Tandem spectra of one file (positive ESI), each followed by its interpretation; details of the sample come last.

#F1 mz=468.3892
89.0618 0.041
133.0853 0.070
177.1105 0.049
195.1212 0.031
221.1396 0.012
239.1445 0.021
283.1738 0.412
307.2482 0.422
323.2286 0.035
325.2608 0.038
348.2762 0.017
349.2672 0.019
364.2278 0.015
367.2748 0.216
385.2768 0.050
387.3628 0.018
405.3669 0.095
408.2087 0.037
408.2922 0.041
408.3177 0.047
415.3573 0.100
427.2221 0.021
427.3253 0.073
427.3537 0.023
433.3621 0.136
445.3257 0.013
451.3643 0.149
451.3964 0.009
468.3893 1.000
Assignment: Best ion formula, uncertain: C24H54NO7+. This spectrum alone may not be enough to confirm it. Observed at 185 s.

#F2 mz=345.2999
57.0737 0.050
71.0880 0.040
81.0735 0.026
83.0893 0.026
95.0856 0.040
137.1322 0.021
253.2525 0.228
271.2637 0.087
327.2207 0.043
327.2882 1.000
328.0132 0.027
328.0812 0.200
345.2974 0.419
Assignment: Tentatively the lipid MG 17:0 (C20H40O4, [M+H]+). Observed at 186 s.

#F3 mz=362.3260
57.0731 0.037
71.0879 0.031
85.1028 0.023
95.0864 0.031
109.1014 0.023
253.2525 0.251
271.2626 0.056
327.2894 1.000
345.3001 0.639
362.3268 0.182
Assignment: Main product ions: 345.3001 C20H41O4+, 327.2894 C20H39O3+, 253.2525 C17H33O+. Probably MG 17:0, C20H40O4, as [M+NH4]+. Observed at 186 s.

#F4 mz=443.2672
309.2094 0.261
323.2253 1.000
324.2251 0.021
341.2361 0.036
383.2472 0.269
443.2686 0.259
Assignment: Tentative formulas, best first: C21H39N4O4S+, score 0.09. Mass differences fit C2H4O2 to 383.2472. Observed at 187 s.

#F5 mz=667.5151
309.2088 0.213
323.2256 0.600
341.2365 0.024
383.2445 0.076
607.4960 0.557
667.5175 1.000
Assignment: Tentative formulas, best first: C38H72N2O5P+, score 0.14. Mass differences fit C2H4O2 to 607.4960. Observed at 187 s.

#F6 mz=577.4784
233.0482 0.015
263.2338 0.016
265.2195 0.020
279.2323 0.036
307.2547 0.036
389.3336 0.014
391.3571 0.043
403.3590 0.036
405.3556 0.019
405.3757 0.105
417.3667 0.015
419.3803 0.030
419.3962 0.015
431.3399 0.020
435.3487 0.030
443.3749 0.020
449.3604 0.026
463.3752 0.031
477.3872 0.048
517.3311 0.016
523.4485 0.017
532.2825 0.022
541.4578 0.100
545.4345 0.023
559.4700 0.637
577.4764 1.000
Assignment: Mass differences fit H2O to 559.4700, 2 H2O to 541.4578. Observed at 189 s.

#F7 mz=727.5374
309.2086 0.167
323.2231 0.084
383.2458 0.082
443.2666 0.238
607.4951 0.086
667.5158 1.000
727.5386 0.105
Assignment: Tentative formulas, best first: C40H76N2O7P+, score 0.28. Mass differences fit C2H4O2 to 667.5158. Observed at 190 s.

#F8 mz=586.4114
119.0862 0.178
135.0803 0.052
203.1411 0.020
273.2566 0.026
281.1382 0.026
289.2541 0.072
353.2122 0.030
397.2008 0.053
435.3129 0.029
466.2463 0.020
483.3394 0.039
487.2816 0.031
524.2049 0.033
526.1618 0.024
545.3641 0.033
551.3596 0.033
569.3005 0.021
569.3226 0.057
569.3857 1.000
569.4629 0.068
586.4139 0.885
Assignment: Mass differences fit NH3 to 569.3857. Low-mass fragments fit 119.0862 C9H11+. Observed at 195 s.

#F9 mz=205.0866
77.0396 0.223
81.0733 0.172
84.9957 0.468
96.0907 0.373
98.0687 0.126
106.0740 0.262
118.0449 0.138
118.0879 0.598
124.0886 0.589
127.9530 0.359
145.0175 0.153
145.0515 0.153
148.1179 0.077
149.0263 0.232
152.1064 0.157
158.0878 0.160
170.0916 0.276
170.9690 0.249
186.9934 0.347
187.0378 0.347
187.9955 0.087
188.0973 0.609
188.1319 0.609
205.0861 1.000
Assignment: Best ion formula, uncertain: C12H13O3+. This spectrum alone may not be enough to confirm it. Observed at 196 s.

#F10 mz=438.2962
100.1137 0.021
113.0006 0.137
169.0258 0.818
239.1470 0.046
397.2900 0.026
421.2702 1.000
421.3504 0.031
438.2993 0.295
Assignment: Tentative formulas, best first: C21H45NO6P+, score 0.77; C26H41NNaO3+, score 0.11. Mass differences fit NH3 to 421.2702. Observed at 197 s.

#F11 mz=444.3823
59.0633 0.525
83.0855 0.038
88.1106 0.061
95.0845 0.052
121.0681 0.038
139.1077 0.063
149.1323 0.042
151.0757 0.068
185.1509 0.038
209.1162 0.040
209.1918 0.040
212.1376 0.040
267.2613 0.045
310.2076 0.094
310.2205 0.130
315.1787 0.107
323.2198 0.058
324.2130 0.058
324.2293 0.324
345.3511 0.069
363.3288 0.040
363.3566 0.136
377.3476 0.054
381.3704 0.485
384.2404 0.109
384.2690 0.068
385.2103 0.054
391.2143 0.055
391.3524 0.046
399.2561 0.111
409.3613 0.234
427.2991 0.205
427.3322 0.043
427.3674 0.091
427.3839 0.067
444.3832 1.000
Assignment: Low-mass fragments fit 149.1323 C11H17+, 83.0855 C6H11+. Observed at 197 s.

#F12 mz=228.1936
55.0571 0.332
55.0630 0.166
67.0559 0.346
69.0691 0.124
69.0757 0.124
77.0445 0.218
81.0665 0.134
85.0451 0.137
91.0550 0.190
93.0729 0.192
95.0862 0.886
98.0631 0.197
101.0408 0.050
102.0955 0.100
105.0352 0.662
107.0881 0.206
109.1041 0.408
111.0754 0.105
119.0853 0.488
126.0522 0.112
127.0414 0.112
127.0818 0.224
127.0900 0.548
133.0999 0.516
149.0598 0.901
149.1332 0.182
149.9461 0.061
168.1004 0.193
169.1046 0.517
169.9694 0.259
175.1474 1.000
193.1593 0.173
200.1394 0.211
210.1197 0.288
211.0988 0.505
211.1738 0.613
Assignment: Low-mass fragments fit 69.0691 C5H9+. Observed at 201 s.

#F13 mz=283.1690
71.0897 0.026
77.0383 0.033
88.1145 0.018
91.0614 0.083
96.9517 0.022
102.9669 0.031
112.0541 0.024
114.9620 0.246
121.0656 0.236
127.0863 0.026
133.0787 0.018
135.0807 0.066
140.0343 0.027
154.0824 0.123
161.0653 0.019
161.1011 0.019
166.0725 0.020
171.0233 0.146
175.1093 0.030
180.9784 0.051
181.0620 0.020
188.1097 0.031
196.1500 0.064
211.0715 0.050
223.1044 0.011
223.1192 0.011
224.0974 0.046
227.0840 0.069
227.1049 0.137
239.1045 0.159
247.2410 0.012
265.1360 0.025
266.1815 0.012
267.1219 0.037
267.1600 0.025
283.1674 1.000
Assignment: Main product ions: 135.0807 C9H11O+, 121.0656 C8H9O+, 77.0383 C6H5+. Best ion formula, uncertain: C19H23O2+. Observed at 201 s.

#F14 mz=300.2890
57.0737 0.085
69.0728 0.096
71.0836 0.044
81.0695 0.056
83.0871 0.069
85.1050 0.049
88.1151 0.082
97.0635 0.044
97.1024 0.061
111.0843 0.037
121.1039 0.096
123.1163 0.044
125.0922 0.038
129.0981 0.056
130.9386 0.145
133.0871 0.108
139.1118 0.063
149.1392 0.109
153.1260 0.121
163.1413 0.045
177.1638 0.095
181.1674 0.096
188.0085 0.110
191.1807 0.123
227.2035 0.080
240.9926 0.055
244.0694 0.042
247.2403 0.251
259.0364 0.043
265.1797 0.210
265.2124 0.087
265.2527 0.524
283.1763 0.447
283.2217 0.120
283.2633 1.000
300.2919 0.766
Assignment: Mass differences fit NH3 to 283.2633, H2O + NH3 to 265.2527. Low-mass fragments fit 81.0695 C6H9+. Observed at 201 s.

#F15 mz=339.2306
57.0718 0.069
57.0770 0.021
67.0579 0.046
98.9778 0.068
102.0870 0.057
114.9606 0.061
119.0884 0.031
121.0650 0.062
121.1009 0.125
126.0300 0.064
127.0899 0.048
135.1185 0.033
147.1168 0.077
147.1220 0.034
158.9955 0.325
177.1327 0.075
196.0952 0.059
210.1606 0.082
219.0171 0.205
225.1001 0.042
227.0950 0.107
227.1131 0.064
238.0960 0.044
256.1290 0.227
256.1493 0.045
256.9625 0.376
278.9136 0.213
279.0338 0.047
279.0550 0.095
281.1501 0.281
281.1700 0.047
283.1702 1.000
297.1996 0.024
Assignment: Fragment formulas: 283.1702 C19H23O2+, 147.1168 C11H15+, 121.1009 C9H13+, 121.0650 C8H9O+. Best ion formula, uncertain: C23H31O2+. Observed at 202 s.

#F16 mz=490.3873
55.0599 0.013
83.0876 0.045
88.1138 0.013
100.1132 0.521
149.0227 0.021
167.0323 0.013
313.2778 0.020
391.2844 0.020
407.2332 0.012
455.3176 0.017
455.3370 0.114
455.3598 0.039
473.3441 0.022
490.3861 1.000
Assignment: Assigned ions: 149.0227 C8H5O3+, 100.1132 C6H14N+. C30H52NO4+; most likely C30H51NO4 as [M+H]+. No structure assigned. Observed at 205 s.

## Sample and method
Source: Homo sapiens
Study design: Postmortem serum from infants who died of Sudden Infant Death Syndrome was compared with control infants by lipidomics. Pooled plasma, experiment pool and lipid standard runs serve as quality and reference samples.
Method: positive mode
Material: postmortem serum
Clinical group: Sudden Infant Death Syndrome
Dataset: Metabolomics Workbench ST000673 - GNPS - Lipidomics in (SIDS) Sudden Infant Death Syndrome
Accession: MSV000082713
